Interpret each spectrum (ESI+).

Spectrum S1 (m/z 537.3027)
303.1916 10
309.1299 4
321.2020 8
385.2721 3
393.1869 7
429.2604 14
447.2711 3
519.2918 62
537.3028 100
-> No confident match or formula. RT = 577 s

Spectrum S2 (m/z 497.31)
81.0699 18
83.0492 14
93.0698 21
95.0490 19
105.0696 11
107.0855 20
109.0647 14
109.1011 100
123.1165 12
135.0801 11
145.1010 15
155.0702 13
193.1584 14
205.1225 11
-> Fragments with one fitting formula: 155.0702 C8H11O3+, 135.0801 C9H11O+, 123.1165 C9H15+, 109.1011 C8H13+, 109.0647 C7H9O+, 107.0855 C8H11+, 105.0696 C8H9+, 95.0490 C6H7O+, 93.0698 C7H9+, 83.0492 C5H7O+, 81.0699 C6H9+. RT = 578 s

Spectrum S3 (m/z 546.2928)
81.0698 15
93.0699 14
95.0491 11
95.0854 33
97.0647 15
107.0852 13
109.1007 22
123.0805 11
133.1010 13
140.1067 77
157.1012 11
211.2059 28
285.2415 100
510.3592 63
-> Fragments with one fitting formula: 157.1012 C12H13+, 140.1067 C8H14NO+, 123.0805 C8H11O+, 109.1007 C8H13+, 107.0852 C8H11+, 97.0647 C6H9O+, 95.0854 C7H11+, 95.0491 C6H7O+, 93.0699 C7H9+, 81.0698 C6H9+. RT = 579 s

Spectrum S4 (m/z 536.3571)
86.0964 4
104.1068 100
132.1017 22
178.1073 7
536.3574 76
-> Fragments with one fitting formula: 132.1017 C6H14NO2+, 104.1068 C5H14NO+. Often a marker: 104.1068 (choline); isomers are possible. RT = 592 s

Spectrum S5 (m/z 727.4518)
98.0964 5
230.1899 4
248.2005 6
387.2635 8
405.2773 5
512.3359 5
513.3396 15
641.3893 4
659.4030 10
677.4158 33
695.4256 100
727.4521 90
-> No annotation. RT = 596 s

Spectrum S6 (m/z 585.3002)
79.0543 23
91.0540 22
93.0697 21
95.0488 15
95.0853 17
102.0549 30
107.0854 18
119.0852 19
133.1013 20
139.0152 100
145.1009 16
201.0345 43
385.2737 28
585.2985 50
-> Fragments with one fitting formula: 119.0852 C9H11+, 107.0854 C8H11+, 102.0549 C4H8NO2+, 95.0853 C7H11+, 95.0488 C6H7O+, 93.0697 C7H9+, 91.0540 C7H7+, 79.0543 C6H7+. Often a marker: 91.0540 (benzyl or tropylium); isomers are possible. RT = 597 s

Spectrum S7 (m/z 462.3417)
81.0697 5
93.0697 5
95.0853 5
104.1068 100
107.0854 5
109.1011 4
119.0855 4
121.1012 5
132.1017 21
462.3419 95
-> Fragments with one fitting formula: 132.1017 C6H14NO2+, 121.1012 C9H13+, 104.1068 C5H14NO+, 95.0853 C7H11+. Often a marker: 104.1068 (choline); isomers are possible. RT = 597 s

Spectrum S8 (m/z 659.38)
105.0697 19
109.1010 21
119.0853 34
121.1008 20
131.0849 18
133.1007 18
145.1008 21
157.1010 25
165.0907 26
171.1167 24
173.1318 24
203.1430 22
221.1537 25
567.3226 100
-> Fragments with one fitting formula: 173.1318 C13H17+, 171.1167 C13H15+, 157.1010 C12H13+, 131.0849 C10H11+, 121.1008 C9H13+, 119.0853 C9H11+, 109.1010 C8H13+, 105.0697 C8H9+. RT = 599 s

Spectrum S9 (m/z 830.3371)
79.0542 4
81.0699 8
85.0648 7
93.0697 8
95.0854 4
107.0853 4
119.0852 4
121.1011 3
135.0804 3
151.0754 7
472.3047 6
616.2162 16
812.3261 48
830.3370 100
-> Fragments with one fitting formula: 151.0754 C9H11O2+, 135.0804 C9H11O+, 121.1011 C9H13+, 119.0852 C9H11+, 107.0853 C8H11+, 95.0854 C7H11+, 93.0697 C7H9+, 85.0648 C5H9O+, 81.0699 C6H9+, 79.0542 C6H7+. RT = 599 s

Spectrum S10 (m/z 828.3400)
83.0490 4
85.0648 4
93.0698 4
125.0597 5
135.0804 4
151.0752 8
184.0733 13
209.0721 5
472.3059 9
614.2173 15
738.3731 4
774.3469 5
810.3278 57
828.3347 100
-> Fragments with one fitting formula: 151.0752 C9H11O2+, 135.0804 C9H11O+, 125.0597 C7H9O2+, 93.0698 C7H9+, 85.0648 C5H9O+, 83.0490 C5H7O+. RT = 599 s

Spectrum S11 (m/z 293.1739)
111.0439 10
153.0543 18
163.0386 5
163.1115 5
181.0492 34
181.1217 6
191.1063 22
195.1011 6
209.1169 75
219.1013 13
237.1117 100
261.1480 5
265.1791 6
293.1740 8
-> Fragments with one fitting formula: 163.1115 C11H15O+, 153.0543 C8H9O3+, 111.0439 C6H7O2+. RT = 603 s

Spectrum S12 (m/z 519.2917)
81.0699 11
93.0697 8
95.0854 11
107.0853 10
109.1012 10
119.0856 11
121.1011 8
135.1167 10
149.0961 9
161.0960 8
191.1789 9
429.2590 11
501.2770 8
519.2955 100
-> Fragments with one fitting formula: 149.0961 C10H13O+, 135.1167 C10H15+, 121.1011 C9H13+, 119.0856 C9H11+, 109.1012 C8H13+, 107.0853 C8H11+, 95.0854 C7H11+, 93.0697 C7H9+, 81.0699 C6H9+. RT = 617 s

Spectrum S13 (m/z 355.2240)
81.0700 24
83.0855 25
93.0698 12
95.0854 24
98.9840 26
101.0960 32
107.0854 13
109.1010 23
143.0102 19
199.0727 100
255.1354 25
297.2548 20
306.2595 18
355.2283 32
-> Fragments with one fitting formula: 109.1010 C8H13+, 107.0854 C8H11+, 101.0960 C6H13O+, 95.0854 C7H11+, 93.0698 C7H9+, 83.0855 C6H11+, 81.0700 C6H9+. RT = 620 s

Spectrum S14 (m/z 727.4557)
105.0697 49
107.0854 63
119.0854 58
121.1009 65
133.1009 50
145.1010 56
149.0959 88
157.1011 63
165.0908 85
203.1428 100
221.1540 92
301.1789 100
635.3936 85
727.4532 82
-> Fragments with one fitting formula: 157.1011 C12H13+, 149.0959 C10H13O+, 121.1009 C9H13+, 119.0854 C9H11+, 107.0854 C8H11+, 105.0697 C8H9+. RT = 621 s

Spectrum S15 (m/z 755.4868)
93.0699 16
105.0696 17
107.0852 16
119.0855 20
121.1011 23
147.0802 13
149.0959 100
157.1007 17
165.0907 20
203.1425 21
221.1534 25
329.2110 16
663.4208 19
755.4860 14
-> Fragments with one fitting formula: 157.1007 C12H13+, 149.0959 C10H13O+, 121.1011 C9H13+, 119.0855 C9H11+, 107.0852 C8H11+, 105.0696 C8H9+, 93.0699 C7H9+. RT = 623 s

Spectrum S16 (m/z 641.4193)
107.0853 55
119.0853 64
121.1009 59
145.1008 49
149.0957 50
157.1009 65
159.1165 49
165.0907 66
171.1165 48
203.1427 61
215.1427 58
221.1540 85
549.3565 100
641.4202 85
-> Fragments with one fitting formula: 171.1165 C13H15+, 159.1165 C12H15+, 157.1009 C12H13+, 149.0957 C10H13O+, 121.1009 C9H13+, 119.0853 C9H11+, 107.0853 C8H11+. RT = 624 s

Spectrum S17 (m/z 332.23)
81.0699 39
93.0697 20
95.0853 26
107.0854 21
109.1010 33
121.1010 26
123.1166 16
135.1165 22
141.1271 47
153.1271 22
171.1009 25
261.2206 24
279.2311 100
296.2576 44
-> Fragments with one fitting formula: 153.1271 C10H17O+, 141.1271 C9H17O+, 135.1165 C10H15+, 123.1166 C9H15+, 121.1010 C9H13+, 109.1010 C8H13+, 107.0854 C8H11+, 95.0853 C7H11+, 93.0697 C7H9+, 81.0699 C6H9+. RT = 627 s

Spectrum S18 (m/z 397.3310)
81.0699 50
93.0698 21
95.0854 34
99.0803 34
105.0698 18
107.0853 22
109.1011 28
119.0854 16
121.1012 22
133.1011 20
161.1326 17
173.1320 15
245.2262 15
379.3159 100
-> Fragments with one fitting formula: 173.1320 C13H17+, 161.1326 C12H17+, 121.1012 C9H13+, 119.0854 C9H11+, 109.1011 C8H13+, 107.0853 C8H11+, 105.0698 C8H9+, 99.0803 C6H11O+, 95.0854 C7H11+, 93.0698 C7H9+, 81.0699 C6H9+. RT = 634 s

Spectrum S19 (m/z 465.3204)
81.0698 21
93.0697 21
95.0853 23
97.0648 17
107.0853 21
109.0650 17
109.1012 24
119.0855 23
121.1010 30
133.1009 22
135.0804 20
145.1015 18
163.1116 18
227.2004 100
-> Fragments with one fitting formula: 163.1116 C11H15O+, 135.0804 C9H11O+, 121.1010 C9H13+, 119.0855 C9H11+, 109.1012 C8H13+, 109.0650 C7H9O+, 107.0853 C8H11+, 97.0648 C6H9O+, 95.0853 C7H11+, 93.0697 C7H9+, 81.0698 C6H9+. RT = 635 s

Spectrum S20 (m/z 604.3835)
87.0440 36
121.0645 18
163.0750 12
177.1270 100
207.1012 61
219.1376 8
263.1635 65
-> Fragments with one fitting formula: 121.0645 C8H9O+, 87.0440 C4H7O2+. RT = 638 s

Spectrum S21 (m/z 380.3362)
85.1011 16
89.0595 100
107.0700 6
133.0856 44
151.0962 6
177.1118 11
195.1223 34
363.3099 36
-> Fragments with one fitting formula: 151.0962 C6H15O4+, 107.0700 C4H11O3+, 89.0595 C4H9O2+, 85.1011 C6H13+. Often a marker: 89.0595 (polyethylene glycol unit); isomers are possible. RT = 653 s

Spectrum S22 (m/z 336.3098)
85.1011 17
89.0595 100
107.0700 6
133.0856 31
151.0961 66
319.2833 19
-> Fragments with one fitting formula: 107.0700 C4H11O3+, 89.0595 C4H9O2+, 85.1011 C6H13+. Often a marker: 89.0595 (polyethylene glycol unit); isomers are possible. RT = 653 s

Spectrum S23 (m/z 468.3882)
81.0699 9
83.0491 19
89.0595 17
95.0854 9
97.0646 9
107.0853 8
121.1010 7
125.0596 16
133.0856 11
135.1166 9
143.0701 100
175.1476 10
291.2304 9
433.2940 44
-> Fragments with one fitting formula: 143.0701 C7H11O3+, 135.1166 C10H15+, 125.0596 C7H9O2+, 121.1010 C9H13+, 107.0853 C8H11+, 97.0646 C6H9O+, 95.0854 C7H11+, 89.0595 C4H9O2+, 83.0491 C5H7O+, 81.0699 C6H9+. Often a marker: 89.0595 (polyethylene glycol unit); isomers are possible. RT = 654 s

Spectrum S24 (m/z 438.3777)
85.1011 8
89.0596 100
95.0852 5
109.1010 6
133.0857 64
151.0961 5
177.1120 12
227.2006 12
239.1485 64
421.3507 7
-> Fragments with one fitting formula: 109.1010 C8H13+, 89.0596 C4H9O2+, 85.1011 C6H13+. Often a marker: 89.0596 (polyethylene glycol unit); isomers are possible. RT = 662 s

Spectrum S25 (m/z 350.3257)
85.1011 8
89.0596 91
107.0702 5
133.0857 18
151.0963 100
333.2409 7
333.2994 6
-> Fragments with one fitting formula: 151.0963 C6H15O4+, 107.0702 C4H11O3+, 89.0596 C4H9O2+, 85.1011 C6H13+. Often a marker: 89.0596 (polyethylene glycol unit); isomers are possible. RT = 663 s

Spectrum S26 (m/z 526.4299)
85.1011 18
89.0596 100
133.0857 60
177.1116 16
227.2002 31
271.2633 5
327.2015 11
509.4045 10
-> Fragments with one fitting formula: 89.0596 C4H9O2+, 85.1011 C6H13+. Often a marker: 89.0596 (polyethylene glycol unit); isomers are possible. RT = 665 s

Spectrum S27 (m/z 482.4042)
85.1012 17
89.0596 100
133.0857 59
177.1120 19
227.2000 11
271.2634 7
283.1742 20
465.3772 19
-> Fragments with one fitting formula: 89.0596 C4H9O2+, 85.1012 C6H13+. Often a marker: 89.0596 (polyethylene glycol unit); isomers are possible. RT = 666 s

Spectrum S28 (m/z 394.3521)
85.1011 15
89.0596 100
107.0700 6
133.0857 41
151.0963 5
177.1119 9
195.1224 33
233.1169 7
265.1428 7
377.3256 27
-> Fragments with one fitting formula: 107.0700 C4H11O3+, 89.0596 C4H9O2+, 85.1011 C6H13+. Often a marker: 89.0596 (polyethylene glycol unit); isomers are possible. RT = 666 s

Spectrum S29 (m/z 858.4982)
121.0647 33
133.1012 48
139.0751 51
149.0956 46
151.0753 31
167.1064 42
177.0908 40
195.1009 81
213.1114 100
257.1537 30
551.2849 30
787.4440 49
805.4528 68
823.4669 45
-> Fragments with one fitting formula: 151.0753 C9H11O2+, 149.0956 C10H13O+, 121.0647 C8H9O+. RT = 668 s
